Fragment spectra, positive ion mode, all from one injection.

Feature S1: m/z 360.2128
70.0655 3
72.0811 27 C4H10N+
84.0444 7 C4H6NO+
84.0808 4 C5H10N+
85.0286 4
86.0965 35 C5H12N+
87.0441 16 C4H7O2+
102.0550 6 C4H8NO2+
113.0600 4
116.0707 3
118.0864 12 C5H12NO2+
131.0706 4
132.1022 25 C6H14NO2+
140.0472 3
155.0704 5 C8H11O3+
155.1182 4
156.1021 2
165.0912 6 C10H13O2+
181.0497 100 C9H9O4+
182.0532 7
183.1132 20 C9H15N2O2+
184.1165 2
197.1287 7 C10H17N2O2+
199.0609 4
201.1238 19 C9H17N2O3+
211.1079 5 C10H15N2O3+
215.1391 8 C10H19N2O3+
229.1183 4
What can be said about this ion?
Ion C16H30N3O6+, likely [M+H]+ of C16H29N3O6; structure open. Confidence 0.88. RT = 2.1 min.
Candidates for C16H29N3O6 [M+H]+, with the chance of each: Glu-Val-Leu, CC(C)CC(NC(=O)C(NC(=O)C(N)CCC(=O)O)C(C)C)C(=O)O (9%) | Glu-Val-Ile, CCC(C)C(NC(=O)C(NC(=O)C(N)CCC(=O)O)C(C)C)C(=O)O (3%) | something else (88%)

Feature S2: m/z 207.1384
81.0701 10 C6H9+
84.9599 12
85.0285 47 C4H5O2+
93.0699 13 C7H9+
95.0492 10 C6H7O+
95.0856 12 C7H11+
99.0441 16 C5H7O2+
105.0700 20 C8H9+
107.0857 23 C8H11+
109.0650 13 C7H9O+
109.1014 15 C8H13+
119.0857 19 C9H11+
121.0649 16 C8H9O+
121.1013 18 C9H13+
123.0807 27 C8H11O+
123.1170 40 C9H15+
125.0601 12 C7H9O2+
131.0858 10 C10H11+
133.1013 14 C10H13+
145.1014 12 C11H13+
147.0807 17 C10H11O+
147.1170 21 C11H15+
149.0963 100 C10H13O+
151.1120 10 C10H15O+
161.0963 13 C11H13O+
179.1182 18
189.1277 11 C13H17O+
207.1382 69 C13H19O2+ (precursor)
Annotation?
Ion C13H19O2+, likely [M+H]+ of C13H18O2; structure open. Confidence 0.86. RT = 2.3 min

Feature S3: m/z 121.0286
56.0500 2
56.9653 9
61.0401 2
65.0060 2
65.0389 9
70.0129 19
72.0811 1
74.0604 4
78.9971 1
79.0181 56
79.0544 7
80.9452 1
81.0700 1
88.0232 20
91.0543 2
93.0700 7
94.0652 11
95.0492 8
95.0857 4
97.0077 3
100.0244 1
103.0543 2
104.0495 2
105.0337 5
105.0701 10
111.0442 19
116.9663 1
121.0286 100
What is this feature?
Ion formula probably C7H5O2+. This ion alone may not settle the call. RT = 2.3 min

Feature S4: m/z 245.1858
71.0494 9 C4H7O+
84.0808 6 C5H10N+
86.0965 74 C5H12N+
93.0700 11 C7H9+
95.0492 56 C6H7O+
95.0855 11 C7H11+
99.0441 100 C5H7O2+
107.0857 6 C8H11+
109.0650 40 C7H9O+
111.0806 6 C7H11O+
123.0805 7 C8H11O+
124.0873 7
133.1015 25 C10H13+
135.0807 56 C9H11O+
146.1179 10 C7H16NO2+
151.1119 31 C10H15O+
153.0912 56 C9H13O2+
167.1069 8 C10H15O2+
169.1225 42 C10H17O2+
175.1120 28
193.1228 56
194.1265 5
209.1175 5
211.0969 6
211.1331 70
212.1366 7
229.1438 8
245.1852 6 C12H25N2O3+ (precursor)
What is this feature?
[M+H]+ of C12H24N2O3; a weak lead is Leucylleucine, CC(C)CC(N)C(=O)NC(CC(C)C)C(=O)O or something close to it. Likely class: Carboxylic acids and derivatives. Confidence 0.62. RT = 2.2 min.
Candidates for C12H24N2O3 [M+H]+, with the chance of each: H-Leu-Ile-OH, CCC(C)C(NC(=O)C(N)CC(C)C)C(=O)O (6%) | Leucylleucine, CC(C)CC(N)C(=O)NC(CC(C)C)C(=O)O (5%) | something else (89%)

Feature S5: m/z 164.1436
91.0543 2
93.0699 2
95.0854 2
100.0243 2
103.0542 2
105.0700 3
107.0856 3
108.0808 2
119.0858 6 C9H11+
120.0809 48 C8H10N+
122.0601 3
123.0443 18
123.0805 4
135.1045 74 C9H13N+•
136.0760 3
136.1078 5
136.1124 23 C9H14N+
137.0964 5
137.1157 2
140.9821 2
142.9786 3
146.0602 2
147.0442 2
147.0807 7
148.1123 7 C10H14N+
155.0615 11
156.0598 3
164.1435 100 C11H18N+ (precursor)
Annotation?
Tentatively N,N-diethyl-3-methylaniline, CCN(CC)c1cccc(C)c1 (C11H17N, [M+H]+). Confidence 0.52. RT = 2.3 min.
Candidates for C11H17N [M+H]+, with the chance of each: N,N-diethyl-3-methylaniline, CCN(CC)c1cccc(C)c1 (52%) | N,N-diethyl-4-methylaniline, CCN(CC)c1ccc(C)cc1 (4%) | something else (44%)

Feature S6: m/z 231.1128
86.0965 12
93.0699 8 C7H9+
95.0492 8 C6H7O+
97.0285 16 C5H5O2+
99.0440 10 C5H7O2+
109.1013 15
115.0392 11
119.0857 11 C9H11+
130.0655 16 C9H8N+
133.1015 38 C10H13+
144.0813 8 C10H10N+
146.0604 12 C9H8NO+
149.0963 8 C10H13O+
153.0912 23 C9H13O2+
154.0653 8 C11H8N+
158.0965 100 C11H12N+
159.0999 9
167.1067 12
168.0809 17 C12H10N+
168.1384 8
179.1070 32
186.1492 15
188.0710 28 C11H10NO2+
195.1020 13
197.1177 14
213.1123 11
214.0865 32 C13H12NO2+
231.1129 23 C13H15N2O2+ (precursor)
What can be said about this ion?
Tentatively Tetrahydroharman-3-carboxylic acid, CC1NC(C(=O)O)Cc2c1[nH]c1ccccc21 (C13H14N2O2, [M+H]+). Likely class: Harmala alkaloids. Confidence 0.60. RT = 2.4 min.
Candidates for C13H14N2O2 [M+H]+, with the chance of each: Tetrahydroharman-3-carboxylic acid, CC1NC(C(=O)O)Cc2c1[nH]c1ccccc21 (60%) | CC1c2c([nH]c3ccccc23)CNC1C(=O)O (5%) | something else (35%)

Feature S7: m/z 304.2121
72.0811 100
84.0445 15
84.0809 17
86.0966 41
99.0440 21 C5H7O2+
101.0599 32 C5H9O2+
102.0551 44
113.0598 19 C6H9O2+
114.0553 20
130.0655 22
132.0812 31
144.0811 40
144.1022 20
149.0963 22 C10H13O+
159.0918 95
170.0600 21
180.1024 16
188.0708 87
197.0450 58
205.0974 48
207.1382 43 C13H19O2+
225.1483 17 C13H21O3+
233.1537 16 C15H21O2+
241.0711 22
251.1645 19 C15H23O3+
269.1747 61 C15H25O4+
286.1078 14
287.1390 54
Which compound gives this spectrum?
Ion formula probably C15H30NO5+. A better scan would help confirm this. Confidence 0.80. RT = 2.3 min

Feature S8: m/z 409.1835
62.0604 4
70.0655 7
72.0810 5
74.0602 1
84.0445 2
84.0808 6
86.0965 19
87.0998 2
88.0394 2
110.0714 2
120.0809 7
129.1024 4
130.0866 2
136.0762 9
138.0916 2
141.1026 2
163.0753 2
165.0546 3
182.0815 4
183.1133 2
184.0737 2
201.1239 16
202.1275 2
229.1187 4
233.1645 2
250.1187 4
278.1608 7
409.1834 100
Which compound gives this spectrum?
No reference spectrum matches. Ranked ion formulas (unconfirmed): C17H25N6O6+, score 0.09. By mass alone: 141.1026 C7H13N2O+, 138.0916 C8H12NO+, 136.0762 C8H10NO+, 130.0866 C6H12NO2+, 129.1024 C6H13N2O+, 120.0809 C8H10N+, 110.0714 C5H8N3+, 88.0394 C3H6NO2+, 86.0965 C5H12N+, 84.0808 C5H10N+, 84.0445 C4H6NO+, 74.0602 C3H8NO+, 72.0810 C4H10N+, 70.0655 C4H8N+, 62.0604 C2H8NO+. Often a marker: 136.0762 (tyrosine immonium), 120.0809 (phenylalanine immonium), 84.0808 (lysine or pipecolate immonium); isomers are possible. RT = 2.3 min

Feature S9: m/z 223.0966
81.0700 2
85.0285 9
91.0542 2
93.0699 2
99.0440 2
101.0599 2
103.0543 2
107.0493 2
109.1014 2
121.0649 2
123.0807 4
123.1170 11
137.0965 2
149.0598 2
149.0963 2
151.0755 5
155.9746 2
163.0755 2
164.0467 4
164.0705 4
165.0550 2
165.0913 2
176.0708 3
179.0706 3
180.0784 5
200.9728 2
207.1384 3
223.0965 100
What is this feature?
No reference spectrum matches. No confident formula. Neutral losses: C2H4O2 to 163.0755, C2H2O3 to 149.0963, C3H2O3 to 137.0965, C5H8O4 to 91.0542. By mass alone: 165.0913 C10H13O2+, 151.0755 C9H11O2+, 149.0963 C10H13O+, 137.0965 C9H13O+, 123.0807 C8H11O+, 121.0649 C8H9O+, 109.1014 C8H13+, 107.0493 C7H7O+, 103.0543 C8H7+, 101.0599 C5H9O2+, 99.0440 C5H7O2+, 93.0699 C7H9+, 91.0542 C7H7+, 85.0285 C4H5O2+, 81.0700 C6H9+. Often a marker: 91.0542 (benzyl or tropylium); isomers are possible. RT = 2.3 min

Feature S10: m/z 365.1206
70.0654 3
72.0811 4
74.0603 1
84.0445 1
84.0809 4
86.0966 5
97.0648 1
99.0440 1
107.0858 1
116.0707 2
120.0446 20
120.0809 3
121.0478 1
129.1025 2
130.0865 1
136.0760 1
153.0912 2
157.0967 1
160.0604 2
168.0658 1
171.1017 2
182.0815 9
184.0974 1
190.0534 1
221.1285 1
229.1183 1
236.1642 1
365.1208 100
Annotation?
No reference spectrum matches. Ranked ion formulas (unconfirmed): C14H17N6O6+, score 0.59. The first would be C14H16N6O6 as [M+H]+. Assuming C14H17N6O6+: main product ions: 221.1285 C12H17N2O2+, 184.0974 C9H14NO3+, 182.0815 C9H12NO3+, 168.0658 C8H10NO3+, 160.0604 C6H10NO4+, 153.0912 C9H13O2+, 130.0865 C6H12NO2+, 129.1025 C6H13N2O+, 120.0809 C8H10N+, 120.0446 C7H6NO+, 116.0707 C5H10NO2+, 107.0858 C8H11+, 99.0440 C5H7O2+, 86.0966 C5H12N+, 84.0809 C5H10N+, 84.0445 C4H6NO+, 74.0603 C3H8NO+, 72.0811 C4H10N+, 70.0654 C4H8N+. RT = 2.3 min

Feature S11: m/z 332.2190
70.0655 7 C4H8N+
72.0810 15 C4H10N+
74.0603 6 C3H8NO+
84.0447 4 C4H6NO+
84.0810 4
86.0965 18 C5H12N+
87.0442 6 C4H7O2+
101.0711 14 C4H9N2O+
116.0709 4
120.0811 3
128.1074 4
129.1024 8 C6H13N2O+
137.0601 98 C8H9O2+
138.0634 6
142.1230 5 C8H16NO+
143.1182 5 C7H15N2O+
149.0599 8 C9H9O2+
167.0704 100 C9H11O3+
168.0737 6
173.1287 78 C8H17N2O2+
174.1320 6
186.1491 5 C10H20NO2+
187.1444 22 C9H19N2O2+
188.0714 3
201.1239 21 C9H17N2O3+
215.1389 5 C10H19N2O3+
231.1708 3
300.1925 4
Which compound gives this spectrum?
Ion C15H30N3O5+, likely [M+H]+ of C15H29N3O5; structure open. Confidence 0.86. RT = 2.1 min.
Candidates for C15H29N3O5 [M+H]+, with the chance of each: Thr-Val-Leu, CC(C)CC(NC(=O)C(NC(=O)C(N)C(C)O)C(C)C)C(=O)O (16%) | Thr-Val-Ile, CCC(C)C(NC(=O)C(NC(=O)C(N)C(C)O)C(C)C)C(=O)O (9%) | something else (75%)

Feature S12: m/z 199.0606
93.0699 11 C7H9+
95.0492 29 C6H7O+
95.0856 8
97.0648 12 C6H9O+
99.0441 10 C5H7O2+
106.9921 8
107.0856 6
121.1013 9
123.0442 16 C7H7O2+
123.0806 11
125.0027 6
128.9510 20
131.9745 7
135.0807 8
137.0965 6
140.0471 100 C7H8O3+•
141.0504 8
146.9614 7
154.1592 7
155.0704 26 C8H11O3+
158.0028 8
158.9613 7
163.0755 6
163.1117 9
181.0498 6 C9H9O4+
181.0762 12
181.0862 6
181.1223 6
What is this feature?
[M+H]+ of C9H10O5; a weak lead is Syringic acid, COc1cc(C(=O)O)cc(OC)c1O or something close to it. Confidence 0.53. RT = 2.3 min.
Candidates for C9H10O5 [M+H]+, with the chance of each: Syringic acid, COc1cc(C(=O)O)cc(OC)c1O (21%) | 3-Hydroxy-4,5-dimethoxybenzoic acid, COc1cc(C(=O)O)cc(O)c1OC (12%) | something else (67%)

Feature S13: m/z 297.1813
55.0547 2
70.0654 3
72.0811 2
80.0497 9 C5H6N+
84.0808 2
86.0966 2
87.0443 1
95.0492 2
99.0442 2
101.0599 6 C5H9O2+
118.0865 1
120.0810 1
123.0555 2
141.0662 6 C6H9N2O2+
148.1123 1
150.0914 3
180.1022 100 C10H14NO2+
181.0498 1
181.1055 11
279.1203 1
297.1809 29 C15H25N2O4+ (precursor)
Annotation?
Ion formula probably C15H25N2O4+. A better scan would help confirm this. Confidence 0.73. RT = 2.3 min

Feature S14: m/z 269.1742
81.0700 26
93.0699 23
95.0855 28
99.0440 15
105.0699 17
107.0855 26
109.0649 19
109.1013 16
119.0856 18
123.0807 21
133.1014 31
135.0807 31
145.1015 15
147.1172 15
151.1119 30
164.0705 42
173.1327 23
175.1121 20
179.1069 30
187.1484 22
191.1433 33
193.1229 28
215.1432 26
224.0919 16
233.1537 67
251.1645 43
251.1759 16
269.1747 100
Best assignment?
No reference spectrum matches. No confident formula. Neutral losses: H2O to 251.1645, 2 H2O to 233.1537, 3 H2O to 215.1432. By mass alone: 151.1119 C10H15O+, 147.1172 C11H15+, 135.0807 C9H11O+, 133.1014 C10H13+, 123.0807 C8H11O+, 119.0856 C9H11+, 109.1013 C8H13+, 109.0649 C7H9O+, 107.0855 C8H11+, 105.0699 C8H9+, 99.0440 C5H7O2+, 95.0855 C7H11+, 93.0699 C7H9+, 81.0700 C6H9+. RT = 2.4 min

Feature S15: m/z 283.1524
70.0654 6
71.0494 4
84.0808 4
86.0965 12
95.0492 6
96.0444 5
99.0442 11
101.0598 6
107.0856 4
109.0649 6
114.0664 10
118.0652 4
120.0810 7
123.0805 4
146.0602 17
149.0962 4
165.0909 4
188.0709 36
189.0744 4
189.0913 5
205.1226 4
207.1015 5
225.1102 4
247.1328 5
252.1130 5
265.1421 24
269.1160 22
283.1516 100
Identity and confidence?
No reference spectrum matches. No confident formula. Neutral losses: H2O to 265.1421. By mass alone: 149.0962 C10H13O+, 123.0805 C8H11O+, 120.0810 C8H10N+, 118.0652 C8H8N+, 114.0664 C4H8N3O+, 109.0649 C7H9O+, 107.0856 C8H11+, 101.0598 C5H9O2+, 99.0442 C5H7O2+, 96.0444 C5H6NO+, 95.0492 C6H7O+, 86.0965 C5H12N+, 84.0808 C5H10N+, 71.0494 C4H7O+, 70.0654 C4H8N+. Often a marker: 120.0810 (phenylalanine immonium), 86.0965 (leucine or isoleucine immonium), 70.0654 (proline immonium); isomers are possible. RT = 2.3 min

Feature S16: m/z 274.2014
70.0654 16
72.0812 9
86.0965 23
95.0492 50 C6H7O+
95.0855 13 C7H11+
99.0441 43 C5H7O2+
103.0544 11 C8H7+
109.0649 16 C7H9O+
114.0552 23
126.0553 12
131.0495 11 C9H7O+
133.0650 12 C9H9O+
135.0811 9 C9H11O+
137.0599 13 C8H9O2+
146.1180 9
151.1118 13
153.0912 100
155.0707 9
160.0605 26 C6H10NO4+
165.0912 11
169.1226 18 C10H17O2+
182.1181 11
193.1233 9 C12H17O2+
210.1489 16 C12H20NO2+
211.1331 74 C12H19O3+
212.1364 12
228.1595 23 C12H22NO3+
274.2018 17 C14H28NO4+ (precursor)
Annotation?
Ion formula probably C14H28NO4+. Confidence 0.69. RT = 2.3 min

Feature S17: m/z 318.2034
60.0448 10 C2H6NO+
70.0655 5 C4H8N+
72.0810 24 C4H10N+
84.0445 4
84.0809 4 C5H10N+
86.0965 38 C5H12N+
87.0554 15 C3H7N2O+
114.0915 8 C6H12NO+
116.0709 5 C5H10NO2+
118.0864 4
120.0809 3
121.0650 5 C8H9O+
129.1023 4 C6H13N2O+
132.1023 4 C6H14NO2+
138.0918 3
143.1181 7 C7H15N2O+
150.0583 3
155.1177 7 C8H15N2O+
158.0448 5 C6H8NO4+
159.1128 92 C7H15N2O2+
160.1163 7
173.1287 100 C8H17N2O2+
174.1319 9
186.0401 3
187.1080 25 C8H15N2O3+
201.1239 20 C9H17N2O3+
204.0505 7
249.1488 4
What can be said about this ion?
[M+H]+ of C14H27N3O5; a weak lead is Ser-Val-Leu, CC(C)CC(NC(=O)C(NC(=O)C(N)CO)C(C)C)C(=O)O or something close to it. Likely class: Carboxylic acids and derivatives. Confidence 0.51. RT = 2.1 min.
Candidates for C14H27N3O5 [M+H]+, with the chance of each: Ser-Val-Ile, CCC(C)C(NC(=O)C(NC(=O)C(N)CO)C(C)C)C(=O)O (20%) | Ser-Val-Leu, CC(C)CC(NC(=O)C(NC(=O)C(N)CO)C(C)C)C(=O)O (15%) | Ser-Leu-Val, CC(C)CC(NC(=O)C(N)CO)C(=O)NC(C(=O)O)C(C)C (7%) | something else (58%)

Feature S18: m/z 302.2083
70.0655 26 C4H8N+
72.0811 62 C4H10N+
84.0810 7 C5H10N+
86.0965 59 C5H12N+
88.0395 5 C3H6NO2+
99.0441 5 C5H7O2+
105.0337 7 C7H5O+
113.0598 5 C6H9O2+
125.0601 5 C7H9O2+
129.1023 4
130.0657 4 C9H8N+
132.1024 7 C6H14NO2+
135.0556 6 C7H7N2O+
137.0601 73 C8H9O2+
139.0757 4 C8H11O2+
143.1182 100 C7H15N2O+
144.1022 13 C7H14NO2+
144.1216 6
151.0754 7 C9H11O2+
154.0865 6 C8H12NO2+
157.1336 33 C8H17N2O+
167.0704 19
168.0479 12
171.1129 29 C8H15N2O2+
185.1288 11 C9H17N2O2+
211.0758 6
269.1165 5
271.0963 5
What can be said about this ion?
Ion C14H28N3O4+, likely [M+H]+ of C14H27N3O4; structure open. Confidence 0.89. RT = 2.2 min.
Candidates for C14H27N3O4 [M+H]+, with the chance of each: Ala-Val-Leu, CC(C)CC(NC(=O)C(NC(=O)C(C)N)C(C)C)C(=O)O (18%) | Ala-Val-Ile, CCC(C)C(NC(=O)C(NC(=O)C(C)N)C(C)C)C(=O)O (9%) | something else (73%)

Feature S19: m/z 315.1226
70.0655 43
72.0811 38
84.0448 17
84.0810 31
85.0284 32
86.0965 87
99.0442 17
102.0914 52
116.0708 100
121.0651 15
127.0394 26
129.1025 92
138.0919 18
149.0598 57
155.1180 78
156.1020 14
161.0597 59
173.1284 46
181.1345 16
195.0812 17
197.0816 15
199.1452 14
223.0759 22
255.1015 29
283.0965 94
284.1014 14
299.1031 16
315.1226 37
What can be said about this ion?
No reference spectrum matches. No confident formula. Neutral losses: CH4O to 283.0965, C2H4O2 to 255.1015. By mass alone: 173.1284 C8H17N2O2+, 156.1020 C8H14NO2+, 155.1180 C8H15N2O+, 138.0919 C8H12NO+, 129.1025 C6H13N2O+, 127.0394 C6H7O3+, 121.0651 C8H9O+, 116.0708 C5H10NO2+, 102.0914 C5H12NO+, 99.0442 C5H7O2+, 86.0965 C5H12N+, 85.0284 C4H5O2+, 84.0810 C5H10N+, 84.0448 C4H6NO+, 72.0811 C4H10N+, 70.0655 C4H8N+. Often a marker: 86.0965 (leucine or isoleucine immonium), 84.0810 (lysine or pipecolate immonium), 84.0448 (glutamate or glutamine fragment); isomers are possible. RT = 2.2 min
